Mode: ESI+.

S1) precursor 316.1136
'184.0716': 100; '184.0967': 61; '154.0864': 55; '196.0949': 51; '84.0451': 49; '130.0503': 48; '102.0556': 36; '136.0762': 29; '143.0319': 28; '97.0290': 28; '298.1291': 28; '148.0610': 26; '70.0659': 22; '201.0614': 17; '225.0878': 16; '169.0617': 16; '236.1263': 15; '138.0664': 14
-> Mass differences fit C5H8O4 to 184.0716. By mass alone: 169.0617 C7H9N2O3+, 148.0610 C5H10NO4+, 138.0664 C6H8N3O+, 136.0762 C8H10NO+, 130.0503 C5H8NO3+, 102.0556 C4H8NO2+, 97.0290 C5H5O2+, 84.0451 C4H6NO+, 70.0659 C4H8N+. Possible markers: 136.0762 (tyrosine immonium), 84.0451 (glutamate or glutamine fragment), 70.0659 (proline immonium). No confident formula. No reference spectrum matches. Elutes at 280 s.

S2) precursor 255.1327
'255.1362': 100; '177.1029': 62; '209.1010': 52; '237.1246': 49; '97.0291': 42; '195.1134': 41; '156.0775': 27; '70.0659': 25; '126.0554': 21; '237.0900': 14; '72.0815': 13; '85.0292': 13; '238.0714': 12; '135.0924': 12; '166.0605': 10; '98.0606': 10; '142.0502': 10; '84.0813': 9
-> Tentative composition C12H19N2O4+. This ion alone may not settle the call. (p = 0.60). Elutes at 280 s.
Peak formulas, by exact mass: 70.0659 = C4H8N+; 72.0815 = C4H10N+; 84.0813 = C5H10N+; 85.0292 = C4H5O2+; 97.0291 = C5H5O2+; 98.0606 = C5H8NO+; 126.0554 = C6H8NO2+; 135.0924 = C8H11N2+; 142.0502 = C6H8NO3+; 177.1029 = C10H13N2O+ (C2H6O3 lost); 195.1134 = C10H15N2O2+ (C2H4O2 lost); 237.1246 = C12H17N2O3+ (H2O lost); 255.1362 = C12H19N2O4+ (precursor)

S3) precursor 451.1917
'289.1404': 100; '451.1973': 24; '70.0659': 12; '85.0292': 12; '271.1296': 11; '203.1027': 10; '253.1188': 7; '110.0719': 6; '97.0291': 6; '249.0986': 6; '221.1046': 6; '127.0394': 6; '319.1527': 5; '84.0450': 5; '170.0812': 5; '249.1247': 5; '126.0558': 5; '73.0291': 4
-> Tentative composition C18H31N2O11+. (p = 0.63). Elutes at 280 s.
Peak formulas, by exact mass: 70.0659 = C4H8N+; 73.0291 = C3H5O2+; 84.0450 = C4H6NO+; 85.0292 = C4H5O2+; 97.0291 = C5H5O2+; 126.0558 = C6H8NO2+; 127.0394 = C6H7O3+; 170.0812 = C8H12NO3+; 203.1027 = C8H15N2O4+; 249.0986 = C10H17O7+; 253.1188 = C12H17N2O4+; 271.1296 = C12H19N2O5+; 289.1404 = C12H21N2O6+; 451.1973 = C18H31N2O11+ (precursor)
Chance of each structure for C18H30N2O11 [M+H]+: 7% COC1=C(N)CC(O)(COC2OC(CO)C(O)C(O)C2O)CC1=NC(C(=O)O)C(C)O; 7% COC1=C(N)CC(O)(COC2C(CO)OC(O)C(O)C2O)CC1=NC(C(=O)O)C(C)O; 86% something else

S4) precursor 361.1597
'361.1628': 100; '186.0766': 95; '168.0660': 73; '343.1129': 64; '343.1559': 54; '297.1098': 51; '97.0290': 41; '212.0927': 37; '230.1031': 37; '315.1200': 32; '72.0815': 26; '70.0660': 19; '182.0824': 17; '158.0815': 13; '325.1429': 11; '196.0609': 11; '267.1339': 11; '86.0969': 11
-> Mass differences fit C2H6O to 315.1200, C8H13NO5 to 158.0815. By mass alone: 168.0660 C8H10NO3+, 158.0815 C7H12NO3+, 97.0290 C5H5O2+, 86.0969 C5H12N+, 72.0815 C4H10N+, 70.0660 C4H8N+. Possible markers: 70.0660 (proline immonium). No confident formula. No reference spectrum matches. Elutes at 281 s.

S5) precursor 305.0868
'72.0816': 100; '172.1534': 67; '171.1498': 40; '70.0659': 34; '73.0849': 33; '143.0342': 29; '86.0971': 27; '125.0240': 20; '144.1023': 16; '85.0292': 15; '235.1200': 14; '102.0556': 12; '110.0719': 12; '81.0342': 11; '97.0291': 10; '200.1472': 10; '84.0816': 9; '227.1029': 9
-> Mass differences fit C6H10O5 to 143.0342, C6H12O6 to 125.0240. By mass alone: 125.0240 C6H5O3+, 110.0719 C5H8N3+, 102.0556 C4H8NO2+, 97.0291 C5H5O2+, 86.0971 C5H12N+, 85.0292 C4H5O2+, 84.0816 C5H10N+, 81.0342 C5H5O+, 72.0816 C4H10N+, 70.0659 C4H8N+. Possible markers: 86.0971 (leucine or isoleucine immonium), 70.0659 (proline immonium). No confident formula. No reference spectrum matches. Elutes at 282 s.

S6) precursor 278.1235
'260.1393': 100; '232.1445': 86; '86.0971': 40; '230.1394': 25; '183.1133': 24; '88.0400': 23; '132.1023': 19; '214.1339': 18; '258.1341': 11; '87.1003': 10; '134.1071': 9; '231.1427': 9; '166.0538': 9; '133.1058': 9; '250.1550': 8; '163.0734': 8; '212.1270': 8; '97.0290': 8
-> Tentative composition C11H20NO7+. Some main peaks are unassigned, so the spectrum may be mixed. Elutes at 282 s.

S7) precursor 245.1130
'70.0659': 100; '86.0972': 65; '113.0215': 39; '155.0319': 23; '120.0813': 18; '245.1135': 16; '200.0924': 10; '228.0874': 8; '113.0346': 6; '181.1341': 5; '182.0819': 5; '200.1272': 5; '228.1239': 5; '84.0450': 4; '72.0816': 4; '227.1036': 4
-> [M+H]+ of C10H16N2O5; a weak lead is Prolylglutamic acid, O=C(O)CCC(NC(=O)C1CCCN1)C(=O)O or something close to it. (p = 0.50). Elutes at 283 s.
Peak formulas, by exact mass: 70.0659 = C4H8N+; 72.0816 = C4H10N+; 84.0450 = C4H6NO+; 86.0972 = C5H12N+; 113.0346 = C4H5N2O2+; 120.0813 = C8H10N+; 182.0819 = C9H12NO3+ (CH5NO2 lost); 200.0924 = C9H14NO4+ (CH3NO lost); 227.1036 = C10H15N2O4+ (H2O lost); 228.0874 = C10H14NO5+ (NH3 lost); 245.1135 = C10H17N2O5+ (precursor)
Chance of each structure for C10H16N2O5 [M+H]+: 29% Prolylglutamic acid, O=C(O)CCC(NC(=O)C1CCCN1)C(=O)O; 71% something else

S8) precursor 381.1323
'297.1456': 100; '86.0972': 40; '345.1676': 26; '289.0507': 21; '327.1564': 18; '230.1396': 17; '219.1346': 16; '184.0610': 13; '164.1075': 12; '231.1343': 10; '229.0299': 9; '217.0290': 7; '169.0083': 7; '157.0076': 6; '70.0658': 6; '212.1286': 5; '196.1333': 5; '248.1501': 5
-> Tentative formulas, best first: C14H25N2O8S+ (70% of fragment height); C16H22N4O5P+ (81% of fragment height). If C14H25N2O8S+: peaks explained: 297.1456 C14H21N2O5+, 248.1501 C11H22NO5+, 231.1343 C10H19N2O4+, 230.1396 C11H20NO4+, 219.1346 C9H19N2O4+, 217.0290 C7H9N2O4S+, 212.1286 C11H18NO3+, 196.1333 C11H18NO2+, 184.0610 C8H10NO4+, 169.0083 C6H5N2O2S+, 164.1075 C10H14NO+, 157.0076 C5H5N2O2S+, 86.0972 C5H12N+, 70.0658 C4H8N+. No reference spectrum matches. Elutes at 284 s.

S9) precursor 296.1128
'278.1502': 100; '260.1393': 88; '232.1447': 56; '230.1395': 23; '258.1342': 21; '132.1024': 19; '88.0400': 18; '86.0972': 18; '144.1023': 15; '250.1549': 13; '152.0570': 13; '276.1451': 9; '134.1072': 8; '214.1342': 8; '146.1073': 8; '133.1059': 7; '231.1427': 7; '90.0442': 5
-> By mass alone: 144.1023 C7H14NO2+, 132.1024 C6H14NO2+, 88.0400 C3H6NO2+, 86.0972 C5H12N+. Possible markers: 86.0972 (leucine or isoleucine immonium). No confident formula. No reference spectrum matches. Elutes at 284 s.

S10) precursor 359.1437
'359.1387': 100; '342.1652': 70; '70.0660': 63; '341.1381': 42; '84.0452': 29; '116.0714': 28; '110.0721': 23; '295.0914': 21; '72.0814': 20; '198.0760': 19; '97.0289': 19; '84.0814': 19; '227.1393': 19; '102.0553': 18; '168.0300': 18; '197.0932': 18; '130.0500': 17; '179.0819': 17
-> Mass differences fit C6H10O5 to 197.0932, C6H12O6 to 179.0819. By mass alone: 130.0500 C5H8NO3+, 116.0714 C5H10NO2+, 110.0721 C5H8N3+, 102.0553 C4H8NO2+, 97.0289 C5H5O2+, 84.0814 C5H10N+, 84.0452 C4H6NO+, 72.0814 C4H10N+, 70.0660 C4H8N+. Possible markers: 110.0721 (histidine immonium), 84.0814 (lysine or pipecolate immonium), 84.0452 (glutamate or glutamine fragment). No confident formula. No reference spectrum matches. Elutes at 284 s.

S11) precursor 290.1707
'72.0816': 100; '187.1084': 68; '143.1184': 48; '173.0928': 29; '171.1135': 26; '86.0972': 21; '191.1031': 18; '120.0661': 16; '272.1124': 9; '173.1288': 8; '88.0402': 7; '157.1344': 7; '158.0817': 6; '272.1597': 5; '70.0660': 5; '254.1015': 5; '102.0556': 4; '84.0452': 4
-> [M+H]+ of C12H23N3O5; a weak lead is Val-Ala-Thr, CC(NC(=O)C(N)C(C)C)C(=O)NC(C(=O)O)C(C)O or something close to it. (p = 0.54). Elutes at 284 s.
Peak formulas, by exact mass: 70.0660 = C4H8N+; 72.0816 = C4H10N+; 84.0452 = C4H6NO+; 86.0972 = C5H12N+; 88.0402 = C3H6NO2+; 102.0556 = C4H8NO2+; 120.0661 = C4H10NO3+; 143.1184 = C7H15N2O+; 157.1344 = C8H17N2O+; 158.0817 = C7H12NO3+; 171.1135 = C8H15N2O2+; 173.0928 = C7H13N2O3+; 173.1288 = C8H17N2O2+; 187.1084 = C8H15N2O3+; 191.1031 = C7H15N2O4+ (C5H9NO lost)
Chance of each structure for C12H23N3O5 [M+H]+: 54% Val-Ala-Thr, CC(NC(=O)C(N)C(C)C)C(=O)NC(C(=O)O)C(C)O; 3% Ala-Val-Thr, CC(N)C(=O)NC(C(=O)NC(C(=O)O)C(C)O)C(C)C; 43% something else

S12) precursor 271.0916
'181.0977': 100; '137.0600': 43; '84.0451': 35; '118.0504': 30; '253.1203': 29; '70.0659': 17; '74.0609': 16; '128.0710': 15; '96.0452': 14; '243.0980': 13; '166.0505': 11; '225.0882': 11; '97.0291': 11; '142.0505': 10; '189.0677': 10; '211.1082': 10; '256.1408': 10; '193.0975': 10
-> Mass differences fit CO to 243.0980, CH2O2 to 225.0882, C5H7NO3 to 142.0505. Tentative formulas, best first: C11H15N2O6+ (86% of fragment height). The first would be C11H14N2O6 as [M+H]+. If C11H15N2O6+: main product ions: 243.0980 C10H15N2O5+, 225.0882 C10H13N2O4+, 193.0975 C10H13N2O2+, 181.0977 C9H13N2O2+, 166.0505 C8H8NO3+, 142.0505 C6H8NO3+, 137.0600 C8H9O2+, 128.0710 C6H10NO2+, 118.0504 C4H8NO3+, 97.0291 C5H5O2+, 96.0452 C5H6NO+, 84.0451 C4H6NO+, 74.0609 C3H8NO+, 70.0659 C4H8N+. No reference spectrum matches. Elutes at 284 s.

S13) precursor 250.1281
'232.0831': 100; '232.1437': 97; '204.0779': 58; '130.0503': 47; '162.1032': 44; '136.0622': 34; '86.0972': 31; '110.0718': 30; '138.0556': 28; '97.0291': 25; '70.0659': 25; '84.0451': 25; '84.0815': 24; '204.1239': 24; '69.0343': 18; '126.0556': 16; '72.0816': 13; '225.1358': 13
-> Tentative composition C10H20NO6+. This ion alone may not settle the call. Elutes at 284 s.

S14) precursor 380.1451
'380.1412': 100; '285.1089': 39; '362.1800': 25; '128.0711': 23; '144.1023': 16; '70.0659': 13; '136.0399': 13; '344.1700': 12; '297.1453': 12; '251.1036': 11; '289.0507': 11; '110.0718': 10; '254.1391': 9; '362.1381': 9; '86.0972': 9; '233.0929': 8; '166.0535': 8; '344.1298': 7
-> Mass differences fit HCl to 344.1700, C5H7NO3 to 251.1036. By mass alone: 144.1023 C7H14NO2+, 128.0711 C6H10NO2+, 110.0718 C5H8N3+, 86.0972 C5H12N+, 70.0659 C4H8N+. Possible markers: 110.0718 (histidine immonium), 86.0972 (leucine or isoleucine immonium), 70.0659 (proline immonium). No confident formula. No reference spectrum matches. Elutes at 285 s.

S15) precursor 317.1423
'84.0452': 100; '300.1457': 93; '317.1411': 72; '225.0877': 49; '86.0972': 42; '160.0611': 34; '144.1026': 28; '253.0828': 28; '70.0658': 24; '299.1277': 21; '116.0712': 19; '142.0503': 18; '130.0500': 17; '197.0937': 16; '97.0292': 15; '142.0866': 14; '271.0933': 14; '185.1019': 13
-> Mass differences fit C5H8O4 to 185.1019. By mass alone: 160.0611 C6H10NO4+, 130.0500 C5H8NO3+, 116.0712 C5H10NO2+, 97.0292 C5H5O2+, 86.0972 C5H12N+, 84.0452 C4H6NO+, 70.0658 C4H8N+. Possible markers: 86.0972 (leucine or isoleucine immonium), 84.0452 (glutamate or glutamine fragment), 70.0658 (proline immonium). No confident formula. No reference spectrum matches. Elutes at 285 s.

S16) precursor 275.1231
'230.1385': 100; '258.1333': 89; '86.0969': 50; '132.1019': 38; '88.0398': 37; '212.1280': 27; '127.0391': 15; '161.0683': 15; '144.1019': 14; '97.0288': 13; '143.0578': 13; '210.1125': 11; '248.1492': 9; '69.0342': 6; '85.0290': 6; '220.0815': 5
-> By mass alone: 127.0391 C6H7O3+, 97.0288 C5H5O2+, 88.0398 C3H6NO2+, 86.0969 C5H12N+, 85.0290 C4H5O2+, 69.0342 C4H5O+. Possible markers: 86.0969 (leucine or isoleucine immonium). No confident formula. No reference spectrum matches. Elutes at 285 s.

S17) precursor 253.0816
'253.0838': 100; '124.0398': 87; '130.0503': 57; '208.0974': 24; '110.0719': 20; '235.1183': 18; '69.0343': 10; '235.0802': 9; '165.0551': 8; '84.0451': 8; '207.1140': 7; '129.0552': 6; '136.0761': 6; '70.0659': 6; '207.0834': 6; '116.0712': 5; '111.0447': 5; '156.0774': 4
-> Tentative composition C11H13N2O5+. (p = 0.56). Elutes at 285 s.
Peak formulas, by exact mass: 69.0343 = C4H5O+; 70.0659 = C4H8N+; 84.0451 = C4H6NO+; 111.0447 = C6H7O2+; 116.0712 = C5H10NO2+; 124.0398 = C6H6NO2+; 129.0552 = C6H9O3+; 130.0503 = C5H8NO3+; 136.0761 = C8H10NO+; 165.0551 = C9H9O3+ (C2H4N2O2 lost); 253.0838 = C11H13N2O5+ (precursor)

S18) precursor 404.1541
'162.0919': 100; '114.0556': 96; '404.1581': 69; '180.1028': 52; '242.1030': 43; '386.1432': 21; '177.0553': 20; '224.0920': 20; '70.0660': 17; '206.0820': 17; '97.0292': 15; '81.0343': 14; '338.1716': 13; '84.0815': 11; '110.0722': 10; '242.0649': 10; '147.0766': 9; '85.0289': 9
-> Mass differences fit C6H10O5 to 242.1030, C6H12O6 to 224.0920. Tentative formulas, best first: C17H26NO10+ (84% of fragment height). If C17H26NO10+: main product ions: 242.1030 C11H16NO5+, 224.0920 C11H14NO4+, 206.0820 C11H12NO3+, 180.1028 C10H14NO2+, 177.0553 C10H9O3+, 162.0919 C10H12NO+, 114.0556 C5H8NO2+, 97.0292 C5H5O2+, 85.0289 C4H5O2+, 84.0815 C5H10N+, 81.0343 C5H5O+, 70.0660 C4H8N+. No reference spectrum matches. Elutes at 285 s.

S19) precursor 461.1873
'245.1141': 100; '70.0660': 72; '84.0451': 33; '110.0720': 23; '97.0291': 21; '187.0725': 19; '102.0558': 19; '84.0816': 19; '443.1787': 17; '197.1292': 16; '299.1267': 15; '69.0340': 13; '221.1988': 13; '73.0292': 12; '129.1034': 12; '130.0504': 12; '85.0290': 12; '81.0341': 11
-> Tentative composition C18H29N4O10+. (p = 0.81). Elutes at 285 s.
Peak formulas, by exact mass: 69.0340 = C4H5O+; 70.0660 = C4H8N+; 73.0292 = C3H5O2+; 81.0341 = C5H5O+; 84.0451 = C4H6NO+; 84.0816 = C5H10N+; 85.0290 = C4H5O2+; 97.0291 = C5H5O2+; 102.0558 = C4H8NO2+; 110.0720 = C5H8N3+; 129.1034 = C6H13N2O+; 130.0504 = C5H8NO3+; 187.0725 = C7H11N2O4+; 197.1292 = C10H17N2O2+; 245.1141 = C10H17N2O5+; 443.1787 = C18H27N4O9+ (H2O lost)

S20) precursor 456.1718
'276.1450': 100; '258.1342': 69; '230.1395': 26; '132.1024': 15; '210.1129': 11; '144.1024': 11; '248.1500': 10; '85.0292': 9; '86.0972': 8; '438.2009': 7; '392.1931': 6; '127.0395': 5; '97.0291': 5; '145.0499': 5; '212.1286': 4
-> Tentative composition C17H30NO13+. This ion alone may not settle the call. (p = 0.51). Elutes at 285 s.
Peak formulas, by exact mass: 85.0292 = C4H5O2+; 86.0972 = C5H12N+; 97.0291 = C5H5O2+; 127.0395 = C6H7O3+; 132.1024 = C6H14NO2+; 144.1024 = C7H14NO2+; 145.0499 = C6H9O4+; 210.1129 = C11H16NO3+; 212.1286 = C11H18NO3+; 230.1395 = C11H20NO4+; 248.1500 = C11H22NO5+; 258.1342 = C12H20NO5+; 276.1450 = C12H22NO6+

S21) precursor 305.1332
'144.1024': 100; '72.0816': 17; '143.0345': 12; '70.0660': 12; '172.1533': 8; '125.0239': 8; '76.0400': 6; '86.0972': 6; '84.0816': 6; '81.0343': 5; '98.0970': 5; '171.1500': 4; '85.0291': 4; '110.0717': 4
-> Tentative formulas, best first: C12H21N2O7+ (78% of fragment height). The first would be C12H20N2O7 as [M+H]+. If C12H21N2O7+: fragment formulas: 171.1500 C9H19N2O+, 144.1024 C7H14NO2+, 143.0345 C6H7O4+, 125.0239 C6H5O3+, 98.0970 C6H12N+, 86.0972 C5H12N+, 85.0291 C4H5O2+, 84.0816 C5H10N+, 81.0343 C5H5O+, 76.0400 C2H6NO2+, 72.0816 C4H10N+, 70.0660 C4H8N+. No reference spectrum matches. Elutes at 285 s.

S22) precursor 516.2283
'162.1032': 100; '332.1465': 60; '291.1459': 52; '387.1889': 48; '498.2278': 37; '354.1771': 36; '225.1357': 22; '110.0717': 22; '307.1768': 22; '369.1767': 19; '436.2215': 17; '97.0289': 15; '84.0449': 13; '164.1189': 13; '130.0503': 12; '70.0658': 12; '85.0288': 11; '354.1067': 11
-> Mass differences fit C5H7NO3 to 387.1889, C6H10O5 to 354.1771. By mass alone: 164.1189 C9H14N3+, 162.1032 C9H12N3+, 130.0503 C5H8NO3+, 110.0717 C5H8N3+, 97.0289 C5H5O2+, 85.0288 C4H5O2+, 84.0449 C4H6NO+, 70.0658 C4H8N+. Possible markers: 110.0717 (histidine immonium). No confident formula. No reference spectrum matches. Elutes at 285 s.

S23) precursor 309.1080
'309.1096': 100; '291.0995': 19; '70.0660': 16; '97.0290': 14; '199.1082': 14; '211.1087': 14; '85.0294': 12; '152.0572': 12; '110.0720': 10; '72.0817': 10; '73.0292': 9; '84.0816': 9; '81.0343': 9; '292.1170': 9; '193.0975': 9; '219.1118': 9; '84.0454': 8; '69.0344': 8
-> Tentative composition C14H17N2O6+. (p = 0.88). Elutes at 286 s.
Peak formulas, by exact mass: 69.0344 = C4H5O+; 70.0660 = C4H8N+; 72.0817 = C4H10N+; 73.0292 = C3H5O2+; 81.0343 = C5H5O+; 84.0454 = C4H6NO+; 84.0816 = C5H10N+; 85.0294 = C4H5O2+; 97.0290 = C5H5O2+; 193.0975 = C10H13N2O2+; 211.1087 = C10H15N2O3+ (C4H2O3 lost); 291.0995 = C14H15N2O5+ (H2O lost); 309.1096 = C14H17N2O6+ (precursor)
Chance of each structure for C14H16N2O6 [M+H]+: 13% Indicaxanthin, O=C([O-])C1=CC(=CC=[N+]2CCCC2C(=O)O)CC(C(=O)O)N1; 87% something else

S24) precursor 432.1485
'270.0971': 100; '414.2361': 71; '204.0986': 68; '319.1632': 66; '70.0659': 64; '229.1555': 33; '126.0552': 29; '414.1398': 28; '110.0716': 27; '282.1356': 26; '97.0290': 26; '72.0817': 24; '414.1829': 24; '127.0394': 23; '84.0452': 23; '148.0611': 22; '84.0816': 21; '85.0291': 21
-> Mass differences fit H2O to 414.1398, C6H10O5 to 270.0971. By mass alone: 148.0611 C5H10NO4+, 127.0394 C6H7O3+, 126.0552 C6H8NO2+, 110.0716 C5H8N3+, 97.0290 C5H5O2+, 85.0291 C4H5O2+, 84.0816 C5H10N+, 84.0452 C4H6NO+, 70.0659 C4H8N+. Possible markers: 110.0716 (histidine immonium), 84.0816 (lysine or pipecolate immonium), 84.0452 (glutamate or glutamine fragment). No confident formula. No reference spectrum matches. Elutes at 287 s.

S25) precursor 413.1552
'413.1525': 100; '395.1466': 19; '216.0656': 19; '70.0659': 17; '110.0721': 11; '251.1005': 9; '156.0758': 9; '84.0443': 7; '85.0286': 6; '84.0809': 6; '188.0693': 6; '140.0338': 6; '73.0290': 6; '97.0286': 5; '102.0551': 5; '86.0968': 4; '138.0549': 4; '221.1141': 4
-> Mass differences fit H2O to 395.1466. By mass alone: 110.0721 C5H8N3+, 102.0551 C4H8NO2+, 97.0286 C5H5O2+, 86.0968 C5H12N+, 85.0286 C4H5O2+, 84.0809 C5H10N+, 84.0443 C4H6NO+, 73.0290 C3H5O2+, 70.0659 C4H8N+. Possible markers: 110.0721 (histidine immonium), 86.0968 (leucine or isoleucine immonium), 84.0809 (lysine or pipecolate immonium). No confident formula. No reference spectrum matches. Elutes at 287 s.

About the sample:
Source given for the study: cereal vinegar sediment (food)
Acquired on: Q Exactive HF-X
Method: positive mode, HSS T3, Q Exactive HF-X
Extract: 80% methanol
Material: cereal vinegar sediment
Project: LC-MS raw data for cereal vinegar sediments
Keywords: cereal vinegar sediment, LC-MS
Repository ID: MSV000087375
